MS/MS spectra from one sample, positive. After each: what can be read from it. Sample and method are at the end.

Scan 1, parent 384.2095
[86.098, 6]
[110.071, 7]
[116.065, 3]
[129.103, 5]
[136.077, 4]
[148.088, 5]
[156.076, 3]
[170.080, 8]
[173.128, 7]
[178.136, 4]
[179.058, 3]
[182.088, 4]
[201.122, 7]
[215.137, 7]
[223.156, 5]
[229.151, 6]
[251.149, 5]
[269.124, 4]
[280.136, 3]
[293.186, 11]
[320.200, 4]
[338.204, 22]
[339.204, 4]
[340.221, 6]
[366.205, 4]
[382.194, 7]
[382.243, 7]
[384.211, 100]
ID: Candidate ion formulas, none certain: C18H30N3O6+, score 0.09. Precursor loses CO2 to 340.221, CH2O2 to 338.204. Fragments with one fitting formula: 129.103 C6H13N2O+. tR 2.1 min.

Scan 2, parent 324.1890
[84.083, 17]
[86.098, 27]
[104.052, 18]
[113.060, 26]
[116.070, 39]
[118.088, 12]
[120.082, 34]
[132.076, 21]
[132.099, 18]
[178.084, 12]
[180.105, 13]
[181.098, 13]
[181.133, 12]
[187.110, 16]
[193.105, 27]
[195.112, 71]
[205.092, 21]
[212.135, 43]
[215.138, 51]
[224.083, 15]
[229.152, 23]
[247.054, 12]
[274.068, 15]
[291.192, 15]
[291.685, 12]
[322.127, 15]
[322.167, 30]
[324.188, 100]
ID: Likely formula C14H27N3O4 ([M+Na]+, ion C14H27N3NaO4+). This ion alone may not settle the call. Confidence 0.90. tR 2.3 min.
Fragment ions: 113.060: C6H9O2+ | 116.070: C5H10NO2+ | 181.133: C10H17N2O+ | 187.110: C13H15O+ | 205.092: C9H14N2NaO2+ | 212.135: C8H19N3NaO2+ | 324.188: C14H27N3NaO4+ (precursor)

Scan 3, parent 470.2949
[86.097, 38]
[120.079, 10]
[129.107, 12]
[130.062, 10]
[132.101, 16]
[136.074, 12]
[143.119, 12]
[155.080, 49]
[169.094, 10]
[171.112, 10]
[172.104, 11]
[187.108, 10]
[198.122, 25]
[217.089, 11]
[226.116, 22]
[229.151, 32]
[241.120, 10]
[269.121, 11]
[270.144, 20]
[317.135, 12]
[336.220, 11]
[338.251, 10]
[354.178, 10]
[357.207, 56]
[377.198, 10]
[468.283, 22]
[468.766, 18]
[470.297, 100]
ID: Tentative composition C22H40N5O6+. This spectrum alone may not be enough to confirm it. Confidence 0.67. tR 2.7 min.
Fragment ions: 86.097: C5H12N+ | 120.079: C8H10N+ | 132.101: C6H14NO2+ | 143.119: C7H15N2O+ | 155.080: C7H11N2O2+ | 171.112: C8H15N2O2+ | 187.108: C8H15N2O3+ | 198.122: C9H16N3O2+ | 226.116: C10H16N3O3+ | 241.120: C16H17O2+ | 269.121: C11H17N4O4+ | 270.144: C12H20N3O4+ | 336.220: C13H30N5O5+ | 354.178: C15H24N5O5+ | 470.297: C22H40N5O6+ (precursor)

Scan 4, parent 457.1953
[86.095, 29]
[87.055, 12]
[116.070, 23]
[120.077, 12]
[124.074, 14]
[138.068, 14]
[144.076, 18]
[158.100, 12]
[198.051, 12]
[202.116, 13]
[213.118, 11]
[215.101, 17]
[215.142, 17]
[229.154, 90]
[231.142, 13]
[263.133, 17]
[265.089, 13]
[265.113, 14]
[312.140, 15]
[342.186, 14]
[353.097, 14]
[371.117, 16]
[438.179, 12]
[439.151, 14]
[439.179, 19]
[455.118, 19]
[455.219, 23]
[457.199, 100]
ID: Fragments with one fitting formula: 116.070 C5H10NO2+, 87.055 C3H7N2O+, 86.095 C5H12N+. Commonly read as 86.095 (leucine or isoleucine immonium), though other structures fit. tR 3.0 min.

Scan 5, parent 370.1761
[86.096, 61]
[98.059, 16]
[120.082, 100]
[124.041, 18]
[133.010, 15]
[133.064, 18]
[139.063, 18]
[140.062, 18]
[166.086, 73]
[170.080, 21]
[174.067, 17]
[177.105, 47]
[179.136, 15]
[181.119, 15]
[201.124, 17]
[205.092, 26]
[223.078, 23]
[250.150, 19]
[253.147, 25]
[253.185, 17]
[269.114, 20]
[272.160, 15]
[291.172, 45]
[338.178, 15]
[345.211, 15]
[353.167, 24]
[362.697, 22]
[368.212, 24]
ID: Tentative composition C20H24N3O4+. This ion alone may not settle the call. tR 3.1 min.

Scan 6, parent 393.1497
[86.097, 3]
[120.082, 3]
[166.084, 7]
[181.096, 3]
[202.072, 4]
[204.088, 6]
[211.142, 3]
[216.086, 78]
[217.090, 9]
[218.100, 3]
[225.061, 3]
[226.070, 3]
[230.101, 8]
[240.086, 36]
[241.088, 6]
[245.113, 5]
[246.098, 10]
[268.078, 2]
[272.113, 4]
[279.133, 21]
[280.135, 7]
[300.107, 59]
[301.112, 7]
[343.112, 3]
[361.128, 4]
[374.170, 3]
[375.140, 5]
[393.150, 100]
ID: Tentatively COC(=O)NC(C(=O)OC)C(O)Cc1c(C)nc2n(C)c3nc[nH]c3c(=O)n12 (C16H20N6O6, [M+H]+). Likely class: Carboxylic acids and derivatives. Confidence 0.64. tR 2.2 min.
Fragment ions: 166.084: C9H12NO2+ | 204.088: C9H10N5O+ | 218.100: C9H16NO5+ | 300.107: C14H14N5O3+ (C2H7NO3 lost) | 375.140: C16H19N6O5+ (H2O lost) | 393.150: C16H21N6O6+ (precursor)
Candidates for C16H20N6O6 [M+H]+, with the chance of each: COC(=O)NC(C(=O)OC)C(O)Cc1c(C)nc2n(C)c3nc[nH]c3c(=O)n12 (0.64) | COC(=O)NC(CC(O)c1c(C)nc2n(C)c3nc[nH]c3c(=O)n12)C(=O)OC (in silico) (0.03) | none of these (0.33)

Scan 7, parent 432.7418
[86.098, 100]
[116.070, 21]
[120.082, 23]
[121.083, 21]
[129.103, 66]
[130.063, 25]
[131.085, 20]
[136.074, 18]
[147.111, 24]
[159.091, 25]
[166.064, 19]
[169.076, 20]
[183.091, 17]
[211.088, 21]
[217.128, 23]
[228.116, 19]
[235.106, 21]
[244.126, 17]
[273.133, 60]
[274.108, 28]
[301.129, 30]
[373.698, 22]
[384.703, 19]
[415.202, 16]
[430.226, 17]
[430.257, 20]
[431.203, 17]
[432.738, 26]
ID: Fragments with one fitting formula: 147.111 C6H15N2O2+, 131.085 C10H11+, 129.103 C6H13N2O+, 116.070 C5H10NO2+. tR 3.0 min.

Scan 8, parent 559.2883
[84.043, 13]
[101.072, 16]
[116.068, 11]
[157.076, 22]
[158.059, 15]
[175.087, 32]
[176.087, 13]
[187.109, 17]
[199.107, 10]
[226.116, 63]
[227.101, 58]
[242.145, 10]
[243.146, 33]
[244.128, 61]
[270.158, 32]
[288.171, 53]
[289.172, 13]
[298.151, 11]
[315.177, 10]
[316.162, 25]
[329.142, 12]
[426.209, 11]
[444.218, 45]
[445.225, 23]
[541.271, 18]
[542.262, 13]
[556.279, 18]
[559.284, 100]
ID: Precursor loses NH3 to 542.262. Fragments with one fitting formula: 101.072 C4H9N2O+. tR 2.3 min.

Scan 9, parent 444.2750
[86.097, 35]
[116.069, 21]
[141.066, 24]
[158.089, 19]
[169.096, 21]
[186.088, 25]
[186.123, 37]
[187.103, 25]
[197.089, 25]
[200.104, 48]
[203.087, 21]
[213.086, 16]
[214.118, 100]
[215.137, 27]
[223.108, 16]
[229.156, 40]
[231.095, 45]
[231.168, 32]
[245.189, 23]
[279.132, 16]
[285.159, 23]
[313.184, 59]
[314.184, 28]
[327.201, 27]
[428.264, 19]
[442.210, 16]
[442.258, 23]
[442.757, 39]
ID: Fragments with one fitting formula: 116.069 C5H10NO2+, 86.097 C5H12N+. Commonly read as 86.097 (leucine or isoleucine immonium), though other structures fit. tR 2.5 min.

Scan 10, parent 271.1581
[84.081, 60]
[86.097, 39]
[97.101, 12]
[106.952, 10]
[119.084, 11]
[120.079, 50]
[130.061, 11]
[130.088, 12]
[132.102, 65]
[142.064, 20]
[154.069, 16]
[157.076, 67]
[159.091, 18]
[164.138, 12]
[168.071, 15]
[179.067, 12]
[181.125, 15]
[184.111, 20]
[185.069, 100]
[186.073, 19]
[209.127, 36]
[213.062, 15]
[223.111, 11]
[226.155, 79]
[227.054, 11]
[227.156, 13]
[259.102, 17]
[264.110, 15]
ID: Fragments with one fitting formula: 97.101 C7H13+, 86.097 C5H12N+, 84.081 C5H10N+. Commonly read as 86.097 (leucine or isoleucine immonium), 84.081 (lysine or pipecolate immonium), though other structures fit. tR 2.8 min.

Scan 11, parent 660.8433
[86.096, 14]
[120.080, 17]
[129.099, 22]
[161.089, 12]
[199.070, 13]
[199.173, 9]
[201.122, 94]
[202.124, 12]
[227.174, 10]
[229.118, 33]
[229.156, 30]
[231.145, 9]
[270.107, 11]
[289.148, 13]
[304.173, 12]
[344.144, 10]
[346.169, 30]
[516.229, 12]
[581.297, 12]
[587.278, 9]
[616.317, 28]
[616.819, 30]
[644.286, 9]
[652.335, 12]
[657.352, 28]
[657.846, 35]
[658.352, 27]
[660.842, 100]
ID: Fragments with one fitting formula: 86.096 C5H12N+. tR 3.1 min.

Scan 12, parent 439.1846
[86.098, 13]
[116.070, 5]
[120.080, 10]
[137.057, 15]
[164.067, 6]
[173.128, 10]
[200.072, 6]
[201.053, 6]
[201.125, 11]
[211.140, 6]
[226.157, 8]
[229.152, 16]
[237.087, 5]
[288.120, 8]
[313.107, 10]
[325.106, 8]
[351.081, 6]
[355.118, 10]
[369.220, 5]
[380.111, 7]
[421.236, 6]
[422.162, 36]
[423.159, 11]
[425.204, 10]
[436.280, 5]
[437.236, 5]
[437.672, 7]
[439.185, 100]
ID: Tentative composition C24H27N2O6+. A better scan would help confirm this. tR 3.1 min.

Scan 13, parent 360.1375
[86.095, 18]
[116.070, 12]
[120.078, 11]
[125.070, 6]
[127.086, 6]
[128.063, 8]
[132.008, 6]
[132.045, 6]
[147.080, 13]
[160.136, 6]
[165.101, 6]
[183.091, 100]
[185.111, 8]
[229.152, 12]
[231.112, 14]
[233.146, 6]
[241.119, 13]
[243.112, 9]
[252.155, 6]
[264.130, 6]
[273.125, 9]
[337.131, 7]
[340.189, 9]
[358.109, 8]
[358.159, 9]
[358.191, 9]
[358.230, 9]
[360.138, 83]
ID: Candidate ion formulas, none certain: C18H22N3O3S+, score 0.21. Fragments with one fitting formula: 116.070 C5H10NO2+, 86.095 C5H12N+. Commonly read as 86.095 (leucine or isoleucine immonium), though other structures fit. tR 2.8 min.

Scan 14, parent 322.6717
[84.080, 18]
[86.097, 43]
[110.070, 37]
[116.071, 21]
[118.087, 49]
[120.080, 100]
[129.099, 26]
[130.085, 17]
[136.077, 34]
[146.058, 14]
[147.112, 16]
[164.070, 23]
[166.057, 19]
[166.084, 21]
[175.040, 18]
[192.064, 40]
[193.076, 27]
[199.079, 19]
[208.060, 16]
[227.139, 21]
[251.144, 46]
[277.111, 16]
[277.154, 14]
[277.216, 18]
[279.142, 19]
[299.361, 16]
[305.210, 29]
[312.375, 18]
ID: Fragments with one fitting formula: 120.080 C8H10N+, 118.087 C5H12NO2+, 116.071 C5H10NO2+, 86.097 C5H12N+, 84.080 C5H10N+. Commonly read as 120.080 (phenylalanine immonium), 86.097 (leucine or isoleucine immonium), 84.080 (lysine or pipecolate immonium), though other structures fit. tR 2.5 min.

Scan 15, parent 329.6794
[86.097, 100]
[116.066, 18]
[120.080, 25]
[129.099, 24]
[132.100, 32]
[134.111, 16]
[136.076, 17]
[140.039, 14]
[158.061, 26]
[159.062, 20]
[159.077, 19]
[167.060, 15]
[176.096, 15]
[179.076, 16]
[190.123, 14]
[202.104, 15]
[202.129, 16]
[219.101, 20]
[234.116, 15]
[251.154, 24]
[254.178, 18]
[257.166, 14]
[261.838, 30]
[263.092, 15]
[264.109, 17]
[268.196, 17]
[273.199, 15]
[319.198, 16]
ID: Fragments with one fitting formula: 120.080 C8H10N+, 86.097 C5H12N+. Commonly read as 120.080 (phenylalanine immonium), 86.097 (leucine or isoleucine immonium), though other structures fit. tR 2.9 min.

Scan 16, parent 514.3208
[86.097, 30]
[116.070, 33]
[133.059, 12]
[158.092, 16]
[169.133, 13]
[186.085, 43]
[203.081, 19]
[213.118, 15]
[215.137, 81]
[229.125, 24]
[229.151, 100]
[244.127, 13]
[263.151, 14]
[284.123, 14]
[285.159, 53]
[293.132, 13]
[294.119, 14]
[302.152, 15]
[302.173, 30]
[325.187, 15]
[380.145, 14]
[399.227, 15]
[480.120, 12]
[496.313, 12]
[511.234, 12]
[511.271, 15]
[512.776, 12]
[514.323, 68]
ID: Fragments with one fitting formula: 116.070 C5H10NO2+, 86.097 C5H12N+. Commonly read as 86.097 (leucine or isoleucine immonium), though other structures fit. tR 2.5 min.

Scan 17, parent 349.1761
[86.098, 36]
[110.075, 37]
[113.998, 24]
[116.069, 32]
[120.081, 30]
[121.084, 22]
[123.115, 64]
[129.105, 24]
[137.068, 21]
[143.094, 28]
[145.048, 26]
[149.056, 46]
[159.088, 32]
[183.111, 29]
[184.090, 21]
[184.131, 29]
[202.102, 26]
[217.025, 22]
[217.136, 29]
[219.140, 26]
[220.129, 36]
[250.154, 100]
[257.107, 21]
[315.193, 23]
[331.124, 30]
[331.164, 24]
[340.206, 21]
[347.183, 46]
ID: Precursor loses H2O to 331.164, C5H8O4 to 217.136. Fragments with one fitting formula: 120.081 C8H10N+, 116.069 C5H10NO2+. Commonly read as 120.081 (phenylalanine immonium), though other structures fit. tR 2.7 min.

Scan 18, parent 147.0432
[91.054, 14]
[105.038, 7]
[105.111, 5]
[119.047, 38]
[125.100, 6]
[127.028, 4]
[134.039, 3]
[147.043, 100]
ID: Tentative composition C9H7O2+. A better scan would help confirm this. tR 2.5 min.

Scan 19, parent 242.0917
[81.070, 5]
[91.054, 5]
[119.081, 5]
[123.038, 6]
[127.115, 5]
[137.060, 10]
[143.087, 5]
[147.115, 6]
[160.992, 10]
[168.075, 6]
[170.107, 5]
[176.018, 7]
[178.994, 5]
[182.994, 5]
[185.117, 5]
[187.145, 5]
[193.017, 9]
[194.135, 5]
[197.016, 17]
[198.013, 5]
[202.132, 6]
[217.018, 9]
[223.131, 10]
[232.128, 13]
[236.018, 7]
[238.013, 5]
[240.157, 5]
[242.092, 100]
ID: Fragments with one fitting formula: 91.054 C7H7+, 81.070 C6H9+. Commonly read as 91.054 (benzyl or tropylium), though other structures fit. tR 3.3 min.

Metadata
Sample origin: Mus musculus
Mass spectrometer: maXis
Time: 5 months
Strain: C57Bl/6
Method: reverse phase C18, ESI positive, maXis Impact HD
Treatment: high-fat diet
Extract: ethanol-water (9:1)
Material: feces
Health: FVB, NASH driven HCC
Antibiotics: none
Project: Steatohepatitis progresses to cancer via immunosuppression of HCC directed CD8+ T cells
